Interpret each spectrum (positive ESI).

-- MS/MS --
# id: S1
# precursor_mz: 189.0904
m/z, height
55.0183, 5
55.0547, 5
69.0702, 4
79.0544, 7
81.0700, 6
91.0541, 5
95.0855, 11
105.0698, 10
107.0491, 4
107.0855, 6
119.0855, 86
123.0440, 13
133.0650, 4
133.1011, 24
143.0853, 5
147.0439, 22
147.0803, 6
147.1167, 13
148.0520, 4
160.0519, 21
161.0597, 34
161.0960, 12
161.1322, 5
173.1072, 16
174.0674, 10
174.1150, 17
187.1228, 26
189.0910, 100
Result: Ion formula probably C12H13O2+. (p = 0.70). Elutes at 5.3 min.
Annotated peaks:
  55.0183 C3H3O+
  55.0547 C4H7+
  69.0702 C5H9+
  79.0544 C6H7+
  81.0700 C6H9+
  91.0541 C7H7+
  105.0698 C8H9+
  107.0491 C7H7O+
  107.0855 C8H11+
  119.0855 C9H11+
  123.0440 C7H7O2+
  133.0650 C9H9O+
  133.1011 C10H13+
  143.0853 C11H11+
  147.0439 C9H7O2+
  147.0803 C10H11O+
  160.0519 C10H8O2+•
  161.0597 C10H9O2+
  161.0960 C11H13O+
  174.0674 C11H10O2+•
  189.0910 C12H13O2+ precursor

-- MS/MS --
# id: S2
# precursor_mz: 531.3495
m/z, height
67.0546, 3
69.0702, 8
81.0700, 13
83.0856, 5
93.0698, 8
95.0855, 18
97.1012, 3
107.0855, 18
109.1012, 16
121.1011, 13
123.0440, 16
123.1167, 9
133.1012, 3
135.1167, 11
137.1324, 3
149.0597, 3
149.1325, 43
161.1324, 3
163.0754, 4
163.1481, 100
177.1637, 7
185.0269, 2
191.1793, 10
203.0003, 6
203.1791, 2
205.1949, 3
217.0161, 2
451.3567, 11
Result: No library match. Formula candidates: C32H51O4S+ 0.81. If right, neutral C32H50O4S, [M+H]+. Under C32H51O4S+: peaks explained: 451.3567 C31H47O2+, 191.1793 C14H23+, 177.1637 C13H21+, 163.1481 C12H19+, 163.0754 C10H11O2+, 149.1325 C11H17+, 123.1167 C9H15+, 123.0440 C7H7O2+, 109.1012 C8H13+, 107.0855 C8H11+, 95.0855 C7H11+, 93.0698 C7H9+, 83.0856 C6H11+, 81.0700 C6H9+, 69.0702 C5H9+. Elutes at 5.2 min.

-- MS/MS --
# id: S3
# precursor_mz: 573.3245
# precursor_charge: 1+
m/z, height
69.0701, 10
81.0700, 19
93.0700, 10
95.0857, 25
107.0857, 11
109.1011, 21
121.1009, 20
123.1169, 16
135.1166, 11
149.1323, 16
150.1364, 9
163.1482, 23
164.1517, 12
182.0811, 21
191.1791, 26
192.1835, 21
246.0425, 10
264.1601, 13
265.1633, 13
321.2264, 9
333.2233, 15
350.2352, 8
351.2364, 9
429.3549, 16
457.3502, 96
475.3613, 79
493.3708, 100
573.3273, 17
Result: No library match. No formula scored well. Fragments with one fitting formula: 163.1482 C12H19+, 149.1323 C11H17+, 123.1169 C9H15+, 109.1011 C8H13+, 107.0857 C8H11+, 95.0857 C7H11+, 93.0700 C7H9+, 81.0700 C6H9+, 69.0701 C5H9+. Elutes at 5.0 min.

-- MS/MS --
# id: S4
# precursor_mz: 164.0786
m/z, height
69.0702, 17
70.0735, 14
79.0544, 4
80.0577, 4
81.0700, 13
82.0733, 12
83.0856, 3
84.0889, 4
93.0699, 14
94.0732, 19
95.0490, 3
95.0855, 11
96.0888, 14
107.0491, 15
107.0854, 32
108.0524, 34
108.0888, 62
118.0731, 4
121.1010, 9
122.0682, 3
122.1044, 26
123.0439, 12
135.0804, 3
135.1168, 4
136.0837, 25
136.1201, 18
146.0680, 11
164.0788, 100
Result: The ion is C10H11O2+. The selected precursor is its M+1 isotope peak. Elutes at 5.2 min.

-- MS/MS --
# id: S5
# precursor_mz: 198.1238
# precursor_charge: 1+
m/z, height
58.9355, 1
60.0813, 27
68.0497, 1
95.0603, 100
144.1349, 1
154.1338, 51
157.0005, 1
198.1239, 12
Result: [M+H]+ of C9H15N3O2; a weak lead is Hercynine, C[N+](C)(C)C(Cc1cnc[nH]1)C(=O)[O-] or something close to it. Likely class: Carboxylic acids and derivatives. (p = 0.52). Elutes at 4.2 min.
Annotated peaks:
  60.0813 C3H10N+
  95.0603 C5H7N2+
  154.1338 C8H16N3+
  198.1239 C9H16N3O2+ precursor
Possible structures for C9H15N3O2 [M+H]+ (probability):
  Hercynine, C[N+](C)(C)C(Cc1cnc[nH]1)C(=O)[O-]: 0.41
  something else: 0.59

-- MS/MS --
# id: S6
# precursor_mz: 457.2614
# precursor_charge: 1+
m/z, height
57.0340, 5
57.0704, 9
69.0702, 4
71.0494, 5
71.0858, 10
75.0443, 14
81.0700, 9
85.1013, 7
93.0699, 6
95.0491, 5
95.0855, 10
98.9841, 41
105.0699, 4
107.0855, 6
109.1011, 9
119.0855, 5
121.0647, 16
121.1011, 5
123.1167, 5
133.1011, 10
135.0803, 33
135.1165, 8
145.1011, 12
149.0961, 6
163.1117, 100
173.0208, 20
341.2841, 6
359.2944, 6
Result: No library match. No formula scored well. Fragments with one fitting formula: 163.1117 C11H15O+, 149.0961 C10H13O+, 145.1011 C11H13+, 135.0803 C9H11O+, 133.1011 C10H13+, 123.1167 C9H15+, 121.0647 C8H9O+, 109.1011 C8H13+, 107.0855 C8H11+, 95.0855 C7H11+, 93.0699 C7H9+, 85.1013 C6H13+, 81.0700 C6H9+, 75.0443 C3H7O2+, 71.0858 C5H11+, 71.0494 C4H7O+, 57.0704 C4H9+, 57.0340 C3H5O+. Elutes at 5.0 min.

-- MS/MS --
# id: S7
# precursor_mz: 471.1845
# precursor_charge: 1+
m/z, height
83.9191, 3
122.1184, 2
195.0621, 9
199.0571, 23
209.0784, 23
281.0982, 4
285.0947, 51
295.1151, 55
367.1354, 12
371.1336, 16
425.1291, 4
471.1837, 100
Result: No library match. Formula candidates: C20H32NaO11+ 0.15. Elutes at 4.6 min.

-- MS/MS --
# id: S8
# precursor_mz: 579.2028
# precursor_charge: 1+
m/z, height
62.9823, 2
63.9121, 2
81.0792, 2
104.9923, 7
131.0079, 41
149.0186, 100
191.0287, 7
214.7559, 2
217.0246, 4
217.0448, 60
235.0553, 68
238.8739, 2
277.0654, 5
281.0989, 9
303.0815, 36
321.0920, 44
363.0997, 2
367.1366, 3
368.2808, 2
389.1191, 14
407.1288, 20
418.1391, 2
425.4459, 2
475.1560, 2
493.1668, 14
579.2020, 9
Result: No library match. Formula candidates: C25H40O11PS+ 0.89. If right, neutral C25H39O11PS, [M+H]+. Under C25H40O11PS+: peaks explained: 493.1668 C21H34O9PS+, 407.1288 C17H28O7PS+, 321.0920 C13H22O5PS+, 281.0989 C18H17OS+, 235.0553 C9H16O3PS+. Elutes at 4.7 min.

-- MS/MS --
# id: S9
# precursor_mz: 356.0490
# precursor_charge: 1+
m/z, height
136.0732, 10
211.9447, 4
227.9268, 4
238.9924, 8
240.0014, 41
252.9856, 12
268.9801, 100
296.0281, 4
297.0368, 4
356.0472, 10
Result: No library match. Formula candidates: C14H11N3NaO7+ 0.25. Elutes at 4.5 min.

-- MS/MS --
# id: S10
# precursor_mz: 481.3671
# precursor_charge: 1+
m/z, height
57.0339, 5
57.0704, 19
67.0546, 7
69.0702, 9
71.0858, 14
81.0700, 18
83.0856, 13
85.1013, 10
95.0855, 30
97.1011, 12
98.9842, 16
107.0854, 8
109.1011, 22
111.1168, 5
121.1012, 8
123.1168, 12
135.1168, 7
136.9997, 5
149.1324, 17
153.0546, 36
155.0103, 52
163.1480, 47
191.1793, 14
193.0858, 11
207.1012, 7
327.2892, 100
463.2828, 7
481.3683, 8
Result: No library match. No formula scored well. Fragments with one fitting formula: 163.1480 C12H19+, 153.0546 C8H9O3+, 149.1324 C11H17+, 123.1168 C9H15+, 109.1011 C8H13+, 107.0854 C8H11+, 97.1011 C7H13+, 95.0855 C7H11+, 85.1013 C6H13+, 83.0856 C6H11+, 81.0700 C6H9+, 71.0858 C5H11+, 69.0702 C5H9+, 67.0546 C5H7+, 57.0704 C4H9+, 57.0339 C3H5O+. Elutes at 5.6 min.

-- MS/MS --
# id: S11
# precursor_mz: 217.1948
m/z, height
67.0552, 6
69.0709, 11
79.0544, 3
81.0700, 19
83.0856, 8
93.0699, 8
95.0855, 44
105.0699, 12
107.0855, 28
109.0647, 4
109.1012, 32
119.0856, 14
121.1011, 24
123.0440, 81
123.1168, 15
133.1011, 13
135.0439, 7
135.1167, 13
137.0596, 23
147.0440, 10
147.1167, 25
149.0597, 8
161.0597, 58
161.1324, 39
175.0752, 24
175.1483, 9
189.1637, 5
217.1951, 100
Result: Ion formula probably C16H25+. (p = 0.66). Elutes at 5.2 min.
Annotated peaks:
  69.0709 C5H9+
  79.0544 C6H7+
  81.0700 C6H9+
  83.0856 C6H11+
  93.0699 C7H9+
  95.0855 C7H11+
  105.0699 C8H9+
  107.0855 C8H11+
  109.1012 C8H13+
  119.0856 C9H11+
  123.1168 C9H15+
  133.1011 C10H13+
  147.1167 C11H15+
  161.1324 C12H17+
  175.1483 C13H19+
  189.1637 C14H21+
  217.1951 C16H25+ precursor

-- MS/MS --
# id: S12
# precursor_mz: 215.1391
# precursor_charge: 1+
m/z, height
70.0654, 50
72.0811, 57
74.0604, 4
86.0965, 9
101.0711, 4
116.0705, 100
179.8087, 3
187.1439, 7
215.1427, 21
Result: [M+H]+ of C10H18N2O3; probably Valylproline, CC(C)C(N)C(=O)N1CCCC1C(=O)O or a near isomer. Likely class: Carboxylic acids and derivatives. (p = 0.75). Elutes at 1.0 min.
Annotated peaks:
  70.0654 C4H8N+
  72.0811 C4H10N+
  74.0604 C3H8NO+
  86.0965 C5H12N+
  116.0705 C5H10NO2+
  187.1439 C9H19N2O2+
Possible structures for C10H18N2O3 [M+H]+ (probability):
  Valylproline, CC(C)C(N)C(=O)N1CCCC1C(=O)O: 0.75
  something else: 0.25

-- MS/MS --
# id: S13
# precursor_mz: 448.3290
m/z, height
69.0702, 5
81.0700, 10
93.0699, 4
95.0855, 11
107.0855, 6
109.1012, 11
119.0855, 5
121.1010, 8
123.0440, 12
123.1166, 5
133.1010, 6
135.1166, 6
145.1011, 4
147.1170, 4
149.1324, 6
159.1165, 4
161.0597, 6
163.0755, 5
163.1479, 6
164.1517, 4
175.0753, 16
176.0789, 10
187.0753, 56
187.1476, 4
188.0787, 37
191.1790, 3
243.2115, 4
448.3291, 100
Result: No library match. No formula scored well. Fragments with one fitting formula: 163.1479 C12H19+, 159.1165 C12H15+, 149.1324 C11H17+, 147.1170 C11H15+, 145.1011 C11H13+, 133.1010 C10H13+, 123.1166 C9H15+, 123.0440 C7H7O2+, 119.0855 C9H11+, 109.1012 C8H13+, 107.0855 C8H11+, 95.0855 C7H11+, 93.0699 C7H9+, 81.0700 C6H9+, 69.0702 C5H9+. Elutes at 5.0 min.

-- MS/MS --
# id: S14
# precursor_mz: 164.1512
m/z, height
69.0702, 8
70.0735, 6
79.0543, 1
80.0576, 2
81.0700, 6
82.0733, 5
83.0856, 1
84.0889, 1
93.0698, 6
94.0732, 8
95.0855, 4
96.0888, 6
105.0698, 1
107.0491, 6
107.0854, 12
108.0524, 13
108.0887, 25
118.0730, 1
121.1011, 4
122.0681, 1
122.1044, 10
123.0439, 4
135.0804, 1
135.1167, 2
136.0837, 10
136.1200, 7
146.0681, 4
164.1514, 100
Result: The ion is C12H19+. The selected precursor is its M+1 isotope peak. Elutes at 5.1 min.

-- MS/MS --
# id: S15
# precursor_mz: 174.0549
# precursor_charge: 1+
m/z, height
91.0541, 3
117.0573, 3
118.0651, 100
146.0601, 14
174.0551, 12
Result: Ion C10H8NO2+, likely [M+H]+ of C10H7NO2; structure open. (p = 0.90). Elutes at 3.1 min.
Annotated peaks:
  118.0651 C8H8N+
  146.0601 C9H8NO+
  174.0551 C10H8NO2+ precursor

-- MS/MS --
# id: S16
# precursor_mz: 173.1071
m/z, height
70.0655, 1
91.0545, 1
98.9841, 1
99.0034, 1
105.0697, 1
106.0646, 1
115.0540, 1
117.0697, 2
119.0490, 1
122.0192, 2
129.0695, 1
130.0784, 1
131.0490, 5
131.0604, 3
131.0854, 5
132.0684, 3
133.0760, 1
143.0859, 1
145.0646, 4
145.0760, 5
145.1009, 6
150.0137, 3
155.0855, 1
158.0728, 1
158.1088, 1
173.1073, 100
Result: Ion formula probably C11H13N2+. (p = 0.81). Elutes at 5.3 min.
Annotated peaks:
  70.0655 C4H8N+
  91.0545 C7H7+
  105.0697 C8H9+
  106.0646 C7H8N+
  115.0540 C9H7+
  117.0697 C9H9+
  129.0695 C10H9+
  130.0784 C10H10+•
  131.0604 C8H7N2+
  131.0854 C10H11+
  132.0684 C8H8N2+•
  133.0760 C8H9N2+
  145.0760 C9H9N2+
  173.1073 C11H13N2+ precursor

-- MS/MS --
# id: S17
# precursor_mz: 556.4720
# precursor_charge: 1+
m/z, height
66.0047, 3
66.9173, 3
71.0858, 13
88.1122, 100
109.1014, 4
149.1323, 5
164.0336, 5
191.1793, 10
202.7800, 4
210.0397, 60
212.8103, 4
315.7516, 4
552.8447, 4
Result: Ion formula probably C36H62NO3+. (p = 0.76). Elutes at 5.1 min.
Annotated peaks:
  71.0858 C5H11+
  88.1122 C5H14N+
  149.1323 C11H17+
  164.0336 C8H6NO3+
  191.1793 C14H23+

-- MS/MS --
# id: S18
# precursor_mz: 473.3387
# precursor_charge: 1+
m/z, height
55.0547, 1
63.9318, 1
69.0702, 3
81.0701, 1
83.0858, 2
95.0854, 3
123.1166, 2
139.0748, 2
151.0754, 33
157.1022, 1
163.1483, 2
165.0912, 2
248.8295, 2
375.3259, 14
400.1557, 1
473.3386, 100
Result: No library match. Formula candidates: C26H50O5P+ 0.44; C28H45N2O4+ 0.25. Fragments with one fitting formula: 165.0912 C10H13O2+, 163.1483 C12H19+, 123.1166 C9H15+, 95.0854 C7H11+, 83.0858 C6H11+, 69.0702 C5H9+. Elutes at 5.5 min.

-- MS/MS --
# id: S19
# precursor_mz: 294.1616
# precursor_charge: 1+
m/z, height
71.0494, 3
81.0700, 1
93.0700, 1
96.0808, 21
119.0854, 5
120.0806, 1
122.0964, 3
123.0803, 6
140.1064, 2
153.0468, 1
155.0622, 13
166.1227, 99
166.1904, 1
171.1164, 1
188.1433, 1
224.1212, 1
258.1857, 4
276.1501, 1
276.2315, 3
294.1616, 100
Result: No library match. Formula candidates: C17H25ClNO+ 0.50. Fragments with one fitting formula: 166.1227 C10H16NO+, 123.0803 C8H11O+, 96.0808 C6H10N+. Elutes at 5.6 min.

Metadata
Source given for the study: environmental samples
Instrument: Q Exactive
Method: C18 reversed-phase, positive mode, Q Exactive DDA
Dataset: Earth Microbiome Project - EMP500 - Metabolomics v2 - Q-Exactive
